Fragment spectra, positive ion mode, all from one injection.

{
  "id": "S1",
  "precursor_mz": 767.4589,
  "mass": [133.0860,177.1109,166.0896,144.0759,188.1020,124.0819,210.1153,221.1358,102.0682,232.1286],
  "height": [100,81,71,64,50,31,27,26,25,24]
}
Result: [M+H]+ of C34H70O18; probably HO-PEG17-OH, OCCOCCOCCOCCOCCOCCOCCOCCOCCOCCOCCOCCOCCOCCOCCOCCOCCO or a near isomer. Much of the strong signal is not assigned to this ion. RT 396 s.

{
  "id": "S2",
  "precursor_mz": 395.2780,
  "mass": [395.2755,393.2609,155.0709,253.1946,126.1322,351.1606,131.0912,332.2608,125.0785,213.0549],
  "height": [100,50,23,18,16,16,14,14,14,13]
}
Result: Ion formula probably C23H39O5+. Much of the strong signal is not assigned to this ion. RT 439 s.

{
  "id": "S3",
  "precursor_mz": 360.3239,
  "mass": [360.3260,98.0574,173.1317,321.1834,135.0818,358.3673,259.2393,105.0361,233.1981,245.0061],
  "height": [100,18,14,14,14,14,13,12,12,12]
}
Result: Ion formula C22H43NNaO+; adduct and structure open. Another ion of the same compound would help confirm this. RT 810 s.

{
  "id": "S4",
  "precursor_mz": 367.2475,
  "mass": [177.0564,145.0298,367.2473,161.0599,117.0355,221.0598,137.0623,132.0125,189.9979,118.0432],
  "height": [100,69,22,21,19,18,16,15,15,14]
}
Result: Ion formula probably C21H35O5+. Much of the strong signal is not assigned to this ion. RT 440 s.

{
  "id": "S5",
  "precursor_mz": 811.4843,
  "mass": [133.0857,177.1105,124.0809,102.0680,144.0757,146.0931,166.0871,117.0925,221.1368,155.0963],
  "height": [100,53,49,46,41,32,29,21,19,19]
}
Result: Ion formula probably C36H75O19+. RT 401 s.
Structure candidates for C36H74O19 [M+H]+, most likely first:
OCCOCCOCCOCCOCCOCCOCCOCCOCCOCCOCCOCCOCCOCCOCCOCCOCCOCCO (41%)
none of these (59%)

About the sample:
Organism or sample type: Homo sapiens
Acquired on: maXis
Study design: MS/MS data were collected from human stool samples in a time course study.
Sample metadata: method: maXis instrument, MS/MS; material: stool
Study: Human Stool Study from Human Stool
